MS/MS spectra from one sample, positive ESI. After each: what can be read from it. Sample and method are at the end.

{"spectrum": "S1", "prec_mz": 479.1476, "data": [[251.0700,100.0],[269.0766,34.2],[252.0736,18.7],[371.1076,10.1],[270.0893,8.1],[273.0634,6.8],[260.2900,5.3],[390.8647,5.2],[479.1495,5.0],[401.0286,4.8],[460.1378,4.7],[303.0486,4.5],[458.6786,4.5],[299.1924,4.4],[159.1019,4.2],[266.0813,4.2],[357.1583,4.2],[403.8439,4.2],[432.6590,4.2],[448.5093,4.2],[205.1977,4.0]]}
Ion formula C28H24NaO6+; adduct and structure open. A better scan would help confirm this. (p = 0.94). RT = 7.7 min

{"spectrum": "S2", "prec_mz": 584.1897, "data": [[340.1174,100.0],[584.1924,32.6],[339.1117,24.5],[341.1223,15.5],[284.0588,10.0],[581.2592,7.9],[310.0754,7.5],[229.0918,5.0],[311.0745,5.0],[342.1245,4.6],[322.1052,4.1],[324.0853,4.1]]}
[M+H]+ of C33H29NO9; a weak lead is Cn1c2c(OC3c4c(ccc5ccc(=O)oc45)OC(C)(C)C3O)c(O)ccc2c(=O)c2c(O)cc3c(c21)C=CC(C)(C)O3 or something close to it. (p = 0.52). RT = 7.7 min.
Chance of each structure for C33H29NO9 [M+H]+: Cn1c2c(OC3c4c(ccc5ccc(=O)oc45)OC(C)(C)C3O)c(O)ccc2c(=O)c2c(O)cc3c(c21)C=CC(C)(C)O3, p=41% | something else, p=59%

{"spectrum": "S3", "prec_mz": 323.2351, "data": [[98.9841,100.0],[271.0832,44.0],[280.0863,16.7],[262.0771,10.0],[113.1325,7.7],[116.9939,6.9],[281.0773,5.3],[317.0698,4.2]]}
[M+H]+ of C16H35O4P; best candidate, uncertain: Bis(2-ethylhexyl) phosphate, CCCCC(CC)COP(=O)(O)OCC(CC)CCCC. Class: Organic phosphoric acids and derivatives. (p = 0.60). RT = 7.8 min.
Chance of each structure for C16H35O4P [M+H]+: Bis(2-ethylhexyl) phosphate, CCCCC(CC)COP(=O)(O)OCC(CC)CCCC, p=60% | something else, p=40%

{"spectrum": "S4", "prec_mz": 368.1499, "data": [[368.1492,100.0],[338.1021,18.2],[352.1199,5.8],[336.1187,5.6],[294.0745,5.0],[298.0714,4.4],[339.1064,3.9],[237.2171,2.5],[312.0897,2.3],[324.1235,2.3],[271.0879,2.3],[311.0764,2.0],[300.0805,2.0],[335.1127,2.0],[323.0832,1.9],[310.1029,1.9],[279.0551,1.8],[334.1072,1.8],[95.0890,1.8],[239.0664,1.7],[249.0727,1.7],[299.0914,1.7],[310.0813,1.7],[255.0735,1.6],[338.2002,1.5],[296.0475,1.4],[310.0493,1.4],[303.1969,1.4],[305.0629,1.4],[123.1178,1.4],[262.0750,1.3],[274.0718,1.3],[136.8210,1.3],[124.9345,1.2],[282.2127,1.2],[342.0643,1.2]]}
Mass differences fit C4H8 to 312.0897. Likely formula C21H21NO5 ([M+H]+, ion C21H22NO5+). (p = 0.89). RT = 7.8 min

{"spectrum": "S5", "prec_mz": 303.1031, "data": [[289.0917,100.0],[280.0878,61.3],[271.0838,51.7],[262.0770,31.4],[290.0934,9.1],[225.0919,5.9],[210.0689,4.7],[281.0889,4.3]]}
Likely metal adduct ion. (p = 0.60). RT = 7.8 min

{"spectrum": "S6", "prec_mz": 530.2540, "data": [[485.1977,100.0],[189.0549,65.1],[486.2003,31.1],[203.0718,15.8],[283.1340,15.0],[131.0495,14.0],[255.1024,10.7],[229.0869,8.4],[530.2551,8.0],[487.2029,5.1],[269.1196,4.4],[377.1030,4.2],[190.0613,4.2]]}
Mass differences fit C2H7N to 485.1977. Tentative formulas, best first: C25H41NO9P+ (score 0.10, explains 92%). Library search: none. RT = 7.8 min

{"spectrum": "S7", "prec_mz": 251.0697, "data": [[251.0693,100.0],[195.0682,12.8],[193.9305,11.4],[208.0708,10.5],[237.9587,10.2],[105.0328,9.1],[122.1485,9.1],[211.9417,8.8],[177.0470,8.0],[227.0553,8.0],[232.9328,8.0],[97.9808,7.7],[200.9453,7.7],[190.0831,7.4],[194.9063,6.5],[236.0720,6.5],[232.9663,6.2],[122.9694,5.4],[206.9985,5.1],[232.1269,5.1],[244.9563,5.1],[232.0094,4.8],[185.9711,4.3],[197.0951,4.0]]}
Best ion formula, uncertain: C14H12NaO3+. Another ion of the same compound would help confirm this. RT = 7.9 min

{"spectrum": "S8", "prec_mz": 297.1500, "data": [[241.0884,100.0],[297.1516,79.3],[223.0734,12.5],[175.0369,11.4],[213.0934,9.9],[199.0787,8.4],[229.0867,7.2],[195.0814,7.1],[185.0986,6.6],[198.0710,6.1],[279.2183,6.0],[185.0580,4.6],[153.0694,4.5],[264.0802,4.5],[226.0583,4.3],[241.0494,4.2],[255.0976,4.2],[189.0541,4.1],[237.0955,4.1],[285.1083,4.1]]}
Mass differences fit C4H8 to 241.0884. Likely formula C19H20O3 ([M+H]+, ion C19H21O3+). (p = 0.81). RT = 7.9 min.
Chance of each structure for C19H20O3 [M+H]+: CC(C)=CCc1cc2cc3c(cc2oc1=O)OC(C)(C)C=C3, p=14% | CC(C)=CCc1c2c(cc3ccc(=O)oc13)C=CC(C)(C)O2, p=8% | something else, p=78%

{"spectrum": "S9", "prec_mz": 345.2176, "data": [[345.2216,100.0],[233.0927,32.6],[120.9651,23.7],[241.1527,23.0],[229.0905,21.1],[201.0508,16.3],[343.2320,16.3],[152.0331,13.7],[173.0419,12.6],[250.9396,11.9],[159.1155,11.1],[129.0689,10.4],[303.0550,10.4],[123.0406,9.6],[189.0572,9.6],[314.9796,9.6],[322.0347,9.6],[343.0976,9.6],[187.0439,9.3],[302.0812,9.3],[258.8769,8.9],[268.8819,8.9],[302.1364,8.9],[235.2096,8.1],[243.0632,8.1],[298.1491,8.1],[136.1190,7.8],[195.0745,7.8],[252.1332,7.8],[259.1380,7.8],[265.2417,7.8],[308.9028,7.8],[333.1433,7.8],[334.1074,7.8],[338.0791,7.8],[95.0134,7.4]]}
Best ion formula, uncertain: C16H35NaO4P+. A better scan would help confirm this. RT = 7.9 min

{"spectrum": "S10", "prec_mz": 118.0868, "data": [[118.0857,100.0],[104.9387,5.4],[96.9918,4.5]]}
Ion formula C5H12NO2+; adduct and structure open. RT = 7.9 min

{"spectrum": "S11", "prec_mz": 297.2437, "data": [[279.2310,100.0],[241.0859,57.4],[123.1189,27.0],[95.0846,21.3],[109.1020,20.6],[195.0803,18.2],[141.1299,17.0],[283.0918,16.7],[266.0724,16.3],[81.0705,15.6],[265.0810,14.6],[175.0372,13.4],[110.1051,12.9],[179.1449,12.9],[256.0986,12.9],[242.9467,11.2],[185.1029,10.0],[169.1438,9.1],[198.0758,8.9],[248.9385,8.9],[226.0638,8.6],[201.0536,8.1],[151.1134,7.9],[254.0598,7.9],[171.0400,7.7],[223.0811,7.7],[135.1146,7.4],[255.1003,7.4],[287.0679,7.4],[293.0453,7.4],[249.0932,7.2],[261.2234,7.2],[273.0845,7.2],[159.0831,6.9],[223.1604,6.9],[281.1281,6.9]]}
Best ion formula, uncertain: C18H33O3+. RT = 7.9 min

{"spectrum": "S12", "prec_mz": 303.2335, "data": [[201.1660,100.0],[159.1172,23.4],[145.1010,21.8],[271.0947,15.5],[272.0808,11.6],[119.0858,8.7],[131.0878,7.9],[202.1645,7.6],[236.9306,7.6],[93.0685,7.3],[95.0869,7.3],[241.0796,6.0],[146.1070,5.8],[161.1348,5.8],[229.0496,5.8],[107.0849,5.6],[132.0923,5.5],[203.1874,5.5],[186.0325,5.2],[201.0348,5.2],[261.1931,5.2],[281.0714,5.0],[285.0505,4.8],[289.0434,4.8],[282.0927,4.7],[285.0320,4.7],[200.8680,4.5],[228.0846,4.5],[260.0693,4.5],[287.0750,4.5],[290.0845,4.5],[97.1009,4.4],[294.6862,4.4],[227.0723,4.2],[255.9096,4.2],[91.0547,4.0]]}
Best ion formula, uncertain: C20H31O2+. (p = 0.79). RT = 7.9 min

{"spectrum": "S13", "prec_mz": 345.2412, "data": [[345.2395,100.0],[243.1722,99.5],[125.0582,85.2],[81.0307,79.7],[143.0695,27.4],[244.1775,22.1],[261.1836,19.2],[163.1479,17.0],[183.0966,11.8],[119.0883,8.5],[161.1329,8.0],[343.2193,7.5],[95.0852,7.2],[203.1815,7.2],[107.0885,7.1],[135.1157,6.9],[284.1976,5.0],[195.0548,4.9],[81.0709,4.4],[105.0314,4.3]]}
Likely formula C20H34O3 ([M+Na]+, ion C20H34NaO3+). (p = 0.84). RT = 7.9 min.
Chance of each structure for C20H34O3 [M+Na]+: CC(C)CC(=O)OC1CC2(C)OC(C)(C)C1CC1C(C)CCC12, p=11% | CC1=CCC2(C)CCC(O)(C(C)C)C2C(OC(=O)CC(C)C)C1, p=5% | CCC(C)C(=O)OC(C)(C)C12CC3CC(C1)C(C(C)(C)O)(C3)C2, p=4% | something else, p=80%

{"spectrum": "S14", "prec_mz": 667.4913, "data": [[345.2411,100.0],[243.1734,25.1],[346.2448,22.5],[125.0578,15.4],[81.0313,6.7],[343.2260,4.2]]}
Best ion formula, uncertain: C40H68NaO6+. (p = 0.57). RT = 7.9 min

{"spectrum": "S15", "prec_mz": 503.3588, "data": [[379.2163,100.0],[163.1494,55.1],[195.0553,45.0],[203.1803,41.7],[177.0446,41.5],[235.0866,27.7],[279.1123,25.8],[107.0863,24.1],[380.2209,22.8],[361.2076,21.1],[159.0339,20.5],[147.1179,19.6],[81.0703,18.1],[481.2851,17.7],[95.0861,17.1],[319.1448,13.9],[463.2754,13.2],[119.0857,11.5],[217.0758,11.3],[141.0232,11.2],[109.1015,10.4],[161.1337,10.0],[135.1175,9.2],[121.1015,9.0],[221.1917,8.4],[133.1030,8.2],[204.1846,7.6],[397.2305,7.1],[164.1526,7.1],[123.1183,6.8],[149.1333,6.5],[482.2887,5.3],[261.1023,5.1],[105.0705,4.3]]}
Small ions: 163.1494 C12H19+, 147.1179 C11H15+, 107.0863 C8H11+, 95.0861 C7H11+, 81.0703 C6H9+. Formula: undetermined. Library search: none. RT = 8.0 min

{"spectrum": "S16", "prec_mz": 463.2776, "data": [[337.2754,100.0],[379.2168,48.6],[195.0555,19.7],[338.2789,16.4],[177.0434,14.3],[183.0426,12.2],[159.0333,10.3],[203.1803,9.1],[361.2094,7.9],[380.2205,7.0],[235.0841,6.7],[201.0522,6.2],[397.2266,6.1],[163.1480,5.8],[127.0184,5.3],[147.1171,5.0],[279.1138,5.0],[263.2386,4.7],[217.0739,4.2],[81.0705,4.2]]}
[M+H]+ of C23H43O7P; a weak lead is CCCCCC=CCC=CCCCCCCCC(=O)OCC(O)COP(=O)(O)OCC or something close to it. A better scan would help confirm this. (p = 0.66). RT = 8.0 min.
Chance of each structure for C23H43O7P [M+H]+: CCCCCC=CCC=CCCCCCCCC(=O)OCC(O)COP(=O)(O)OCC, p=66% | something else, p=34%

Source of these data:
Organism: Citrus sinensis
Instrument: maXis 4G
Preparation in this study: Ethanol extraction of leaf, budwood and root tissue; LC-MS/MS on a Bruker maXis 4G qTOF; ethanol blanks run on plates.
Setting: orchard grove
Disease rating: 1.5
Health: Survivor
Strain: Parson Brown scion
Genotype: rootstock Sour Orange
Extract: ethanol
Material: Roots
Title: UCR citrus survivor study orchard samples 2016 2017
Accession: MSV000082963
